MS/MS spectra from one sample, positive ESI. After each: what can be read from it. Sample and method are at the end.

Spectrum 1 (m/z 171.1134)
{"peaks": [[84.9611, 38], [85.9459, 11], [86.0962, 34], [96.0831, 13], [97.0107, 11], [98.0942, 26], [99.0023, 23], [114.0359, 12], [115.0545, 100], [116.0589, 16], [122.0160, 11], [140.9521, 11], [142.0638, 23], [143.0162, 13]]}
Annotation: Tentative composition C8H15N2O2+. Some main peaks are unassigned, so the spectrum may be mixed. tR 130 s.

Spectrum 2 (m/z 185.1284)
{"peaks": [[86.0956, 100, "C5H12N+ (C4H5NO2 lost)"], [91.0522, 8], [92.9972, 7], [97.0635, 11], [100.9309, 11], [109.1493, 10], [112.1121, 30, "C7H14N+ (C2H3NO2 lost)"], [113.0348, 28, "C4H5N2O2+ (C5H12 lost)"], [114.0925, 16], [128.0566, 14], [137.0933, 8], [141.0683, 8], [166.0495, 9], [181.1346, 15]]}
Annotation: Tentative composition C9H17N2O2+. Class: Carboxylic acids and derivatives. tR 148 s.
Possible structures for C9H16N2O2 [M+H]+ (probability): 3-methyl-6-(2-methylpropyl)piperazine-2,5-dione, CC(C)CC1NC(=O)C(C)NC1=O: 0.11 | 3-[(2S)-Butan-2-yl]-6-methylpiperazine-2,5-dione, CCC(C)C1NC(=O)C(C)NC1=O: 0.07 | not listed: 0.82

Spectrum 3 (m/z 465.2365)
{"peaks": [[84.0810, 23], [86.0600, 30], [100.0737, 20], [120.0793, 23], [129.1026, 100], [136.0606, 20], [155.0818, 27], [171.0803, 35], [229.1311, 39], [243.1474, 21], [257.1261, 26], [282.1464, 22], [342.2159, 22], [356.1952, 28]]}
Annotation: Low-mass fragments fit 129.1026 C6H13N2O+, 86.0600 C4H8NO+, 84.0810 C5H10N+. Possible markers: 84.0810 (lysine or pipecolate immonium). tR 133 s.

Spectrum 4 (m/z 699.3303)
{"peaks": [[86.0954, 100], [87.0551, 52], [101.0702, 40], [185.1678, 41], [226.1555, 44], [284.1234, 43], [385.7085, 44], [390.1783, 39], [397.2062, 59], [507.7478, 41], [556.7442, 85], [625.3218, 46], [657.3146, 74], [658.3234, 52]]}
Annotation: Low-mass fragments fit 101.0702 C4H9N2O+, 87.0551 C3H7N2O+, 86.0954 C5H12N+. Possible markers: 86.0954 (leucine or isoleucine immonium). tR 161 s.

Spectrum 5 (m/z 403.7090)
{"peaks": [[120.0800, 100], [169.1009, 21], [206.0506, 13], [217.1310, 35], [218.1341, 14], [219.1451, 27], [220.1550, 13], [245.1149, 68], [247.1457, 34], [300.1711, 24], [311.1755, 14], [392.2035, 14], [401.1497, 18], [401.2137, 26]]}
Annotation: Low-mass fragments fit 169.1009 C13H13+, 120.0800 C8H10N+. Possible markers: 120.0800 (phenylalanine immonium). tR 169 s.

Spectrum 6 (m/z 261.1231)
{"peaks": [[84.0799, 27, "C5H10N+"], [91.0535, 46, "C7H7+"], [98.0600, 38, "C5H8NO+"], [103.0562, 16], [107.0497, 69, "C7H7O+"], [116.0704, 57, "C5H10NO2+"], [119.0462, 20], [120.0797, 100, "C8H10N+"], [121.0835, 28], [136.0751, 82, "C8H10NO+"], [154.0738, 38, "C7H10N2O2+•"], [155.0803, 45, "C7H11N2O2+"], [160.0435, 18], [175.0847, 32]]}
Annotation: [M+H]+ of C14H16N2O3; probably cyclo(tyrosyl-prolyl), O=C1NC(Cc2ccc(O)cc2)C(=O)N2CCCC12 or a near isomer. Class: Carboxylic acids and derivatives. tR 145 s.
Possible structures for C14H16N2O3 [M+H]+ (probability): cyclo(tyrosyl-prolyl), O=C1NC(Cc2ccc(O)cc2)C(=O)N2CCCC12: 0.36 | not listed: 0.64

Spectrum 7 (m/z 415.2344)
{"peaks": [[84.0811, 5, "C5H10N+"], [86.0959, 27, "C5H12N+"], [136.0748, 5, "C8H10NO+"], [146.0604, 10, "C9H8NO+"], [159.0922, 12, "C10H11N2+"], [183.1496, 100, "C10H19N2O+"], [184.1511, 18], [188.0692, 62], [189.0734, 12], [205.0963, 31, "C11H13N2O2+"], [206.1026, 9], [211.1438, 25, "C11H19N2O2+"], [229.1573, 5, "C16H21O+"], [318.1810, 14, "C17H24N3O3+ (C5H7NO lost)"]]}
Annotation: Tentatively CC(C)CC(NC(=O)C1CCCN1)C(=O)NC(Cc1c[nH]c2ccccc12)C(=O)O or a related isomer (C22H30N4O4, [M+H]+). tR 166 s.
Possible structures for C22H30N4O4 [M+H]+ (probability): CC(C)CC(NC(=O)C1CCCN1)C(=O)NC(Cc1c[nH]c2ccccc12)C(=O)O: 0.27 | CCC(C)C(NC(=O)C1CCCN1)C(=O)NC(Cc1c[nH]c2ccccc12)C(=O)O: 0.20 | not listed: 0.53

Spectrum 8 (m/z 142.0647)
{"peaks": [[77.0405, 6], [80.9480, 5], [89.0388, 9, "C7H5+ (C3H3N lost)"], [91.0526, 18], [98.9558, 12], [104.0612, 6], [113.0373, 6], [114.0470, 6], [115.0531, 100, "C9H7+ (HCN lost)"], [116.0487, 17, "C8H6N+ (C2H2 lost)"], [117.0566, 28], [118.0640, 14], [128.0544, 7], [142.0661, 50, "C10H8N+ (precursor)"]]}
Annotation: Likely formula C10H7N ([M+H]+, ion C10H8N+). A better scan would help confirm this. tR 129 s.

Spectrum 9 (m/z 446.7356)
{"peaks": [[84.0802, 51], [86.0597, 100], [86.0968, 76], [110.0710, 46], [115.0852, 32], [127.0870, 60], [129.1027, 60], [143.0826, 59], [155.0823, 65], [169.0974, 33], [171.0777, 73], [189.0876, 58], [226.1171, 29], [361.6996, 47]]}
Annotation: Low-mass fragments fit 129.1027 C6H13N2O+, 127.0870 C6H11N2O+, 110.0710 C5H8N3+, 86.0968 C5H12N+, 86.0597 C4H8NO+, 84.0802 C5H10N+. Possible markers: 110.0710 (histidine immonium), 86.0968 (leucine or isoleucine immonium), 84.0802 (lysine or pipecolate immonium). tR 135 s.

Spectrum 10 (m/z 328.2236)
{"peaks": [[84.0442, 8, "C4H6NO+"], [84.0814, 20, "C5H10N+"], [86.0966, 23, "C5H12N+"], [113.0720, 7], [130.0500, 10, "C5H8NO3+"], [136.0755, 11, "C8H10NO+"], [147.0771, 11], [169.1330, 100, "C9H17N2O+"], [183.1493, 20, "C10H19N2O+"], [185.1635, 9, "C10H21N2O+"], [197.1285, 12, "C10H17N2O2+"], [211.1432, 7, "C11H19N2O2+"], [227.1021, 7, "C10H15N2O4+"], [244.1315, 14]]}
Annotation: Likely formula C16H29N3O4 ([M+H]+, ion C16H30N3O4+). Class: Carboxylic acids and derivatives. tR 148 s.
Possible structures for C16H29N3O4 [M+H]+ (probability): Pro-Val-Ile, CCC(C)C(NC(=O)C(NC(=O)C1CCCN1)C(C)C)C(=O)O: 0.19 | CC=C(N)C(=O)NC(C(=O)NC(C(=O)O)C(C)CC)C(C)CC (in silico): 0.03 | CC=C(N)C(=O)NC(C(=O)NC(CC(C)C)C(=O)O)C(C)CC (in silico): 0.03 | not listed: 0.75

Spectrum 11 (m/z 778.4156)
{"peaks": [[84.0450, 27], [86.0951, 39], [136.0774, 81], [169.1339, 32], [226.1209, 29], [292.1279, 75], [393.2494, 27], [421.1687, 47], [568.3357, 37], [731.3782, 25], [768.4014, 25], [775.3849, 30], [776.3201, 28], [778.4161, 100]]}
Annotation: Low-mass fragments fit 169.1339 C9H17N2O+, 84.0450 C4H6NO+. Possible markers: 84.0450 (glutamate or glutamine fragment). tR 166 s.

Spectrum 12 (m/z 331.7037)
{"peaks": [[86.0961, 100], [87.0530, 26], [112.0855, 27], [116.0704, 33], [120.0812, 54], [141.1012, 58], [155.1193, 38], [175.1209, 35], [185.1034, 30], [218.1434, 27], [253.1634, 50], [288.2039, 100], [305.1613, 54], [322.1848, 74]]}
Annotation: Low-mass fragments fit 120.0812 C8H10N+, 116.0704 C5H10NO2+, 86.0961 C5H12N+. Possible markers: 120.0812 (phenylalanine immonium), 86.0961 (leucine or isoleucine immonium). tR 157 s.

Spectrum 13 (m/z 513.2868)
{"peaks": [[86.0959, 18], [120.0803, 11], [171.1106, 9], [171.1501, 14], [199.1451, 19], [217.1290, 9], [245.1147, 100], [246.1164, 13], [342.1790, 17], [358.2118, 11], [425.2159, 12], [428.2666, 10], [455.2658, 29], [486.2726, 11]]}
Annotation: Losses from the precursor: HCN to 486.2726. Low-mass fragments fit 120.0803 C8H10N+, 86.0959 C5H12N+. Possible markers: 86.0959 (leucine or isoleucine immonium). tR 173 s.

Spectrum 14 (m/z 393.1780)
{"peaks": [[84.0443, 16, "C4H6NO+"], [86.0593, 78, "C4H8NO+"], [86.0958, 12, "C5H12N+"], [110.0715, 33], [115.0824, 10], [116.0682, 11], [120.0817, 53], [127.0887, 12], [129.1021, 29, "C6H13N2O+"], [155.0802, 11, "C7H11N2O2+"], [175.1211, 11, "C9H16N2Na+"], [177.1044, 23], [178.1031, 11], [189.0876, 100]]}
Annotation: Tentative composition C21H26N2NaO4+. A better scan would help confirm this. tR 133 s.

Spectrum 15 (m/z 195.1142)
{"peaks": [[82.0636, 5], [84.0814, 7, "C5H10N+"], [98.0599, 47, "C5H8NO+ (C5H7NO lost)"], [107.0490, 54, "C7H7O+ (C3H8N2O lost)"], [120.0803, 4, "C8H10N+ (C2H5NO2 lost)"], [133.0749, 6, "C8H9N2+ (C2H6O2 lost)"], [135.0435, 100, "C8H7O2+ (C2H8N2 lost)"], [136.0467, 5], [137.0521, 4], [149.0730, 8], [161.0688, 4], [179.0783, 6], [183.0158, 4], [195.1137, 26, "C10H15N2O2+ (precursor)"]]}
Annotation: Ion formula C10H15N2O2+; adduct and structure open. A better scan would help confirm this. tR 134 s.

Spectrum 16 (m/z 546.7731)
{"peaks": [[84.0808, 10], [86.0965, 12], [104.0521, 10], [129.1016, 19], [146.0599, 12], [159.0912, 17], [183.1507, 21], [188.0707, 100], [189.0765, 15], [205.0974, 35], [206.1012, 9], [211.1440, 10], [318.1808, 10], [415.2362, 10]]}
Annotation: Low-mass fragments fit 159.0912 C10H11N2+, 86.0965 C5H12N+, 84.0808 C5H10N+. Possible markers: 159.0912 (tryptophan immonium). tR 161 s.

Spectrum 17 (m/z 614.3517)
{"peaks": [[86.0594, 20, "C4H8NO+"], [86.0961, 16, "C5H12N+"], [129.1022, 29, "C6H13N2O+"], [157.0967, 25, "C7H13N2O2+"], [189.0874, 100], [197.1651, 25, "C11H21N2O+"], [225.1598, 18, "C12H21N2O2+"], [256.1668, 14], [285.1923, 13, "C13H25N4O3+"], [299.2093, 13], [313.1877, 35], [327.2035, 24], [398.2784, 22, "C24H36N3O2+"], [426.2702, 14]]}
Annotation: Likely formula C27H47N7O9 ([M+H]+, ion C27H48N7O9+). tR 148 s.

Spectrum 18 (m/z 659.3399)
{"peaks": [[86.0594, 6, "C4H8NO+"], [110.0717, 4, "C5H8N3+"], [171.0765, 5, "C7H11N2O3+"], [171.1122, 9, "C8H15N2O2+"], [217.1337, 26, "C13H17N2O+"], [218.1397, 4], [244.1295, 3], [245.1138, 100], [246.1162, 18], [268.1646, 12, "C13H22N3O3+"], [316.1682, 4], [392.1799, 7, "C19H26N3O6+"], [489.2333, 12, "C24H33N4O7+"], [490.2426, 4]]}
Annotation: [M+H]+ of C32H46N6O9; probably CC(NC(=O)C(N)C(C)C)C(=O)N1CCCC1C(=O)NC(Cc1ccccc1)C(=O)N1CCCC1C(=O)NC(CCC(=O)O)C(=O)O or a near isomer. Class: Carboxylic acids and derivatives. tR 154 s.
Possible structures for C32H46N6O9 [M+H]+ (probability): CC(NC(=O)C(N)C(C)C)C(=O)N1CCCC1C(=O)NC(Cc1ccccc1)C(=O)N1CCCC1C(=O)NC(CCC(=O)O)C(=O)O: 0.78 | not listed: 0.22

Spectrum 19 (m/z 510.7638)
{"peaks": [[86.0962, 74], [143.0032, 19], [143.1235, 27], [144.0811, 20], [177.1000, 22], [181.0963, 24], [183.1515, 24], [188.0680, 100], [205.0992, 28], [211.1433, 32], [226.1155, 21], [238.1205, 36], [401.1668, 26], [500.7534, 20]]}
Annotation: Low-mass fragments fit 144.0811 C10H10N+, 86.0962 C5H12N+. Possible markers: 86.0962 (leucine or isoleucine immonium). tR 160 s.

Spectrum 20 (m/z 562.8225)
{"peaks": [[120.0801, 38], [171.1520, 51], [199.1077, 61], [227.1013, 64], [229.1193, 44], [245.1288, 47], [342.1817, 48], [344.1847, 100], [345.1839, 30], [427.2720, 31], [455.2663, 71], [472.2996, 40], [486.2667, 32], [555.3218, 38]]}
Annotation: Low-mass fragments fit 120.0801 C8H10N+. Possible markers: 120.0801 (phenylalanine immonium). tR 186 s.

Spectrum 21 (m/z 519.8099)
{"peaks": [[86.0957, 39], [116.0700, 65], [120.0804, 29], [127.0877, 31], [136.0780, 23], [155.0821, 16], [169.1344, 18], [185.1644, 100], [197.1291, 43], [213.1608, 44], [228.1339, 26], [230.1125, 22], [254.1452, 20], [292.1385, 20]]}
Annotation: Low-mass fragments fit 120.0804 C8H10N+, 116.0700 C5H10NO2+, 86.0957 C5H12N+. Possible markers: 120.0804 (phenylalanine immonium), 86.0957 (leucine or isoleucine immonium). tR 159 s.

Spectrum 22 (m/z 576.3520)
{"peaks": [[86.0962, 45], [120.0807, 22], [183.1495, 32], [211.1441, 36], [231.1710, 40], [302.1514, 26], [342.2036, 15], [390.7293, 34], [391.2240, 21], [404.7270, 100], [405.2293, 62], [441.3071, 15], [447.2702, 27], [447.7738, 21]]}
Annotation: Low-mass fragments fit 120.0807 C8H10N+, 86.0962 C5H12N+. Possible markers: 120.0807 (phenylalanine immonium), 86.0962 (leucine or isoleucine immonium). tR 179 s.

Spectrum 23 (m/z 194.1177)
{"peaks": [[98.0602, 24, "C5H8NO+ (C6H8O lost)"], [105.0715, 5], [107.0483, 45, "C7H7O+ (C4H9NO lost)"], [117.0569, 4], [135.0437, 100, "C8H7O2+ (C3H9N lost)"], [136.0465, 14], [149.0805, 3], [170.9130, 3]]}
Annotation: Ion formula C11H16NO2+; adduct and structure open. A better scan would help confirm this. tR 132 s.
Possible structures for C11H16NO2 [M]+ (probability): (4-carboxyphenyl)methyl-trimethylazanium, C[N+](C)(C)Cc1ccc(C(=O)O)cc1: 0.30 | not listed: 0.70

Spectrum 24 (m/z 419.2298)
{"peaks": [[84.0434, 35, "C4H6NO+"], [84.0804, 36, "C5H10N+"], [86.0945, 26], [110.0706, 27, "C5H8N3+"], [112.0801, 25], [120.0800, 53, "C8H10N+"], [127.0872, 79, "C6H11N2O+"], [129.1046, 36], [155.0820, 83, "C7H11N2O2+"], [263.1388, 100, "C14H19N2O3+"], [286.1495, 25], [320.1562, 45], [389.1619, 30], [399.2280, 25]]}
Annotation: Tentative composition C21H31N4O5+. tR 155 s.

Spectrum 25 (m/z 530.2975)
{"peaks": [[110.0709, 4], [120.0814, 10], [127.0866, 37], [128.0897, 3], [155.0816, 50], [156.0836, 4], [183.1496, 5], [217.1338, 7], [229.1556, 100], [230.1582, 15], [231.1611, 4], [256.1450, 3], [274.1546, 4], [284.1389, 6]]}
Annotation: Ion formula C27H40N5O6+; adduct and structure open. tR 169 s.

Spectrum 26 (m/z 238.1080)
{"peaks": [[84.9585, 11], [105.0674, 14], [110.0698, 13], [117.0038, 9], [119.0746, 9], [126.0344, 8], [132.0804, 100, "C9H10N+"], [142.9514, 8], [153.9695, 8], [174.1363, 9], [183.9133, 9], [192.1036, 38], [213.9344, 8], [219.0180, 9]]}
Annotation: Likely formula C12H15NO4 ([M+H]+, ion C12H16NO4+). tR 131 s.

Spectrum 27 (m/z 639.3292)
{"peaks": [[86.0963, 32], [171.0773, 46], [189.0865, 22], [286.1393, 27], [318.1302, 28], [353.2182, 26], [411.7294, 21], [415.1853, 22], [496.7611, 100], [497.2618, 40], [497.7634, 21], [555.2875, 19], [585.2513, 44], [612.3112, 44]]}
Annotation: Low-mass fragments fit 86.0963 C5H12N+. Possible markers: 86.0963 (leucine or isoleucine immonium). tR 144 s.

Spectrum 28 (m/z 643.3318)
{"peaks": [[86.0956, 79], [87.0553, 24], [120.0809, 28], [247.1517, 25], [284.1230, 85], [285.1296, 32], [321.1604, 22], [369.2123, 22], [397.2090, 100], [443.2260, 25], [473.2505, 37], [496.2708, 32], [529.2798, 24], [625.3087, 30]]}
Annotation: Low-mass fragments fit 120.0809 C8H10N+, 87.0553 C3H7N2O+, 86.0956 C5H12N+. Possible markers: 120.0809 (phenylalanine immonium), 86.0956 (leucine or isoleucine immonium). tR 167 s.

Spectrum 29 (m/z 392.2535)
{"peaks": [[86.0976, 19], [120.0803, 100, "C8H10N+"], [121.0843, 14], [198.0901, 5, "C13H12NO+"], [202.0872, 7], [203.0812, 5, "C11H11N2O2+"], [229.0981, 6], [233.1682, 24], [245.1947, 7], [250.0448, 4], [258.0993, 4], [306.0598, 5], [315.1697, 4, "C18H23N2O3+ (C3H11NO lost)"], [336.7857, 5]]}
Annotation: Likely formula C21H33N3O4 ([M+H]+, ion C21H34N3O4+). A better scan would help confirm this. tR 178 s.
Possible structures for C21H33N3O4 [M+H]+ (probability): Leu-Phe-Leu, CC(C)CC(N)C(=O)NC(Cc1ccccc1)C(=O)NC(CC(C)C)C(=O)O: 0.14 | Leu-Leu-Phe, CC(C)CC(N)C(=O)NC(CC(C)C)C(=O)NC(Cc1ccccc1)C(=O)O: 0.06 | Ile-Phe-Leu, CCC(C)C(N)C(=O)NC(Cc1ccccc1)C(=O)NC(CC(C)C)C(=O)O: 0.06 | Ile-Phe-Ile, CCC(C)C(N)C(=O)NC(Cc1ccccc1)C(=O)NC(C(=O)O)C(C)CC: 0.05 | Leu-Phe-Ile, CCC(C)C(NC(=O)C(Cc1ccccc1)NC(=O)C(N)CC(C)C)C(=O)O: 0.04 | not listed: 0.65

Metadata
Source: Fusobacterium ulcerans
Mass spectrometer: maXis
Sample: time: 72 h anaerobic incubation; method: polar C18 reverse phase, positive ESI, maXis Q-ToF; material: bacterial culture; extract: methanol; strain: Fusobacterium ulcerans, 12_1B; medium: fecal culture medium with bile salts
Project: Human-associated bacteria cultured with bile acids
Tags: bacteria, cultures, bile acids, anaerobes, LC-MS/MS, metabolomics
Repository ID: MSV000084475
